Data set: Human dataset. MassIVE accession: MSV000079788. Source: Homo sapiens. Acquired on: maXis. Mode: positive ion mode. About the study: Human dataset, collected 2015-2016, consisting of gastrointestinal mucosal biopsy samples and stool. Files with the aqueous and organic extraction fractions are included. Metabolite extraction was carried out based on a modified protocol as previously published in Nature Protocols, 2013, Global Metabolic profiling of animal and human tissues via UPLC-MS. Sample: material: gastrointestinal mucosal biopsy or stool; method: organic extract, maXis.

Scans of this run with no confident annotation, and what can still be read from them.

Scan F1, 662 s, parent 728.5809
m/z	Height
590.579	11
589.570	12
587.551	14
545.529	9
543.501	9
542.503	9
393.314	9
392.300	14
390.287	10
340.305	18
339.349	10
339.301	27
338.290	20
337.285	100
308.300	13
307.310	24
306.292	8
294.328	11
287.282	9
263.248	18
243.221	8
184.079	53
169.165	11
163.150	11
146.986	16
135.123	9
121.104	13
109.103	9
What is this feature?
A weak lead: SM 34:0;O2, C39H81N2O6P, [M+Na]+. What was isolated is the M+1 isotope of that ion.

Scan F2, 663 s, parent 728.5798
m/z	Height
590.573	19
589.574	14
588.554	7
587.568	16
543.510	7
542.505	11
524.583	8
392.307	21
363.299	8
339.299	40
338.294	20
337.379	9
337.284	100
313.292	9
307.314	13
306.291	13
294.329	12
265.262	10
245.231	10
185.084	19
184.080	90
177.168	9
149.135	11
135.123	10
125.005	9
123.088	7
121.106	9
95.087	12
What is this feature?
Best ion formula, uncertain: C39H81N2NaO6P+. What was isolated is the M+1 isotope of that ion.

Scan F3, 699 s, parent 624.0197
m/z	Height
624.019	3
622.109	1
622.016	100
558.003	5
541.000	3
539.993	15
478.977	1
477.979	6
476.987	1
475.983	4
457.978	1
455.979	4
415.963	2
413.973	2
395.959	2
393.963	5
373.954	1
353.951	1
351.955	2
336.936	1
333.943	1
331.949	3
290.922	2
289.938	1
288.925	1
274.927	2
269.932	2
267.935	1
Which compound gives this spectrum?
Reads as inorganic or metal-containing ion.

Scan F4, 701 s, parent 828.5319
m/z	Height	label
828.528	22	C42H80NNaO11P+ precursor
773.481	3
771.475	4	C39H73NaO11P+ (loss of C3H7N)
770.461	10	C38H70NNaO11P+ (loss of C4H10)
769.460	17	C39H71NaO11P+ (loss of C3H9N)
759.453	3
698.799	3
690.614	3
647.471	4
646.475	13
645.564	3
645.466	23
641.528	3
624.487	5
623.494	7
605.528	5
506.346	4
490.781	3
489.227	3
385.263	6
365.306	3
337.264	5
204.127	3
204.081	4
185.074	10
184.070	100
146.979	17
138.054	4
What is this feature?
Best ion formula, uncertain: C42H80NNaO11P+. This ion alone may not settle the call.

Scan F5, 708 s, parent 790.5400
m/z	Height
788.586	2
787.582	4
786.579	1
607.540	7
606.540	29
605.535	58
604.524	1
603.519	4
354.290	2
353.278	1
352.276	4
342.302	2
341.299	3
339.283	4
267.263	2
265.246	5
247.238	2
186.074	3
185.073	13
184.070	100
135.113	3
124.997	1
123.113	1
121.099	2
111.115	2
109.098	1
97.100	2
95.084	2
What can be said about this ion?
Best ion formula, uncertain: C45H77NO8P+. A better scan would help confirm this.

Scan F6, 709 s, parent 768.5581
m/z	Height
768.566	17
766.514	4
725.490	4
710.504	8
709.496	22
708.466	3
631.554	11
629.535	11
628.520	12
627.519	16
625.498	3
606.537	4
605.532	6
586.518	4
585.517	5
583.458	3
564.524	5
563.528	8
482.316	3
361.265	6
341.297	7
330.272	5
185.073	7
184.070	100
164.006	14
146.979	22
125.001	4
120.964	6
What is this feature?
Best ion formula, uncertain: C43H79NO8P+.

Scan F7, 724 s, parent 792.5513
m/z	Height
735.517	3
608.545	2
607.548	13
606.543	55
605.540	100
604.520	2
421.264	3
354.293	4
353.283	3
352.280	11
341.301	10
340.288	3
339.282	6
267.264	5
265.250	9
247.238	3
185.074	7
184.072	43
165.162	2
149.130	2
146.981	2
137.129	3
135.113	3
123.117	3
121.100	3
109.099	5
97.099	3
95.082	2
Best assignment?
A weak lead: PE 40:6, C45H78NO8P, [M+H]+. A better scan would help confirm this.

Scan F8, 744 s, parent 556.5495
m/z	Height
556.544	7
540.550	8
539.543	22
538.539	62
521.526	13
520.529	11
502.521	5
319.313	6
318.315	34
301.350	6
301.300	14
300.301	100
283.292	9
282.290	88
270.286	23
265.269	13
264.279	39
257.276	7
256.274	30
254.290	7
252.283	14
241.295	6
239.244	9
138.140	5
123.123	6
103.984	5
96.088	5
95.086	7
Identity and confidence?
Mass differences fit H2O to 538.539, 2 H2O to 520.529. By mass alone: 95.086 C7H11+.

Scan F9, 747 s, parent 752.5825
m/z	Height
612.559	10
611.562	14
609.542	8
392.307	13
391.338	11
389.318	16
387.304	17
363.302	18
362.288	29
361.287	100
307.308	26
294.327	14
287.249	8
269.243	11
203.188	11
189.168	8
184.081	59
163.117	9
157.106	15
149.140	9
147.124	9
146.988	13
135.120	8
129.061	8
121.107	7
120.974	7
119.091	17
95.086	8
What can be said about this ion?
Mass differences fit C2H8NO4P to 611.562. By mass alone: 149.140 C5H17N4O+, 147.124 C5H15N4O+, 95.086 C7H11+.

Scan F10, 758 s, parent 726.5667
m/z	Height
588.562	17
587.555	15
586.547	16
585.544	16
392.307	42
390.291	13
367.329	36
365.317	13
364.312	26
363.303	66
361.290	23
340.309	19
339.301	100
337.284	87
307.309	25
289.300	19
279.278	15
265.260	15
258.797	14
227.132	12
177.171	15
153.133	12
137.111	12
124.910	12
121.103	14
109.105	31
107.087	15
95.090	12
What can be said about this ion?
Mass differences fit C2H8NO4P to 585.544. By mass alone: 121.103 C9H13+.

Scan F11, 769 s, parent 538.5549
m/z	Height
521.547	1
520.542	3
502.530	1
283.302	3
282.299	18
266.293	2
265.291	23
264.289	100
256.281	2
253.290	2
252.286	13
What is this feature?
Best ion formula, uncertain: C35H72NO2+. A better scan would help confirm this. Some main peaks are unassigned, so the spectrum may be mixed.

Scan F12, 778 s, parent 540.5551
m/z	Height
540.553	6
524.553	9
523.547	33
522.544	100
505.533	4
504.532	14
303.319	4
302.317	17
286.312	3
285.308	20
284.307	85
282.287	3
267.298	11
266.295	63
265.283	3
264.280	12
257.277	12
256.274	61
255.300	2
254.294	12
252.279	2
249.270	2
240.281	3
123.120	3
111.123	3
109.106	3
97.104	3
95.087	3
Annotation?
Mass differences fit H2O to 522.544, 2 H2O to 504.532.

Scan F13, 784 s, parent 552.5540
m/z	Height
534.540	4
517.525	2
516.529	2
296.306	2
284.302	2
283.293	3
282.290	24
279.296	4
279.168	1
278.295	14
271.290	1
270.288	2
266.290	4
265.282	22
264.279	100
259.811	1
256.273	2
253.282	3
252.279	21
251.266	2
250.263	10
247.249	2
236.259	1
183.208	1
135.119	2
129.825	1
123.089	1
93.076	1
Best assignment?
Ranked ion formulas (unconfirmed): C39H70N+ 0.11.

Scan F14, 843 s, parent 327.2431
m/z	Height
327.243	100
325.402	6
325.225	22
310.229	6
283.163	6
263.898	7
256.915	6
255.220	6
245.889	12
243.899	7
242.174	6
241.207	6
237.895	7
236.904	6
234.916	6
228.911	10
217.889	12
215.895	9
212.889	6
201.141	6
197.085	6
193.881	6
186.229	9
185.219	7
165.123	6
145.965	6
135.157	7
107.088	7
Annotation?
By mass alone: 165.123 C6H17N2O3+.

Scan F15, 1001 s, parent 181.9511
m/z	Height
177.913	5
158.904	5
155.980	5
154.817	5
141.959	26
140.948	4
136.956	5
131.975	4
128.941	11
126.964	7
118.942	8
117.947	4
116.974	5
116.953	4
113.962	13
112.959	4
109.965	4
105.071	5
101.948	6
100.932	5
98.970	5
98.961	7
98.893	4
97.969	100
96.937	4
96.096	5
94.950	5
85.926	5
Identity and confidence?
Reads as inorganic or metal-containing ion.

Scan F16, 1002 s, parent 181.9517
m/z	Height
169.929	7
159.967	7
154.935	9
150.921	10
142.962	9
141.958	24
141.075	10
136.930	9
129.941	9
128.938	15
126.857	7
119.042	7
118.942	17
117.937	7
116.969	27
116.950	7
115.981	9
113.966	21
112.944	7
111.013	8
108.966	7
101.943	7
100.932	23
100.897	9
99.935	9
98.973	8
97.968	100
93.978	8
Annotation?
Reads as inorganic or metal-containing ion.
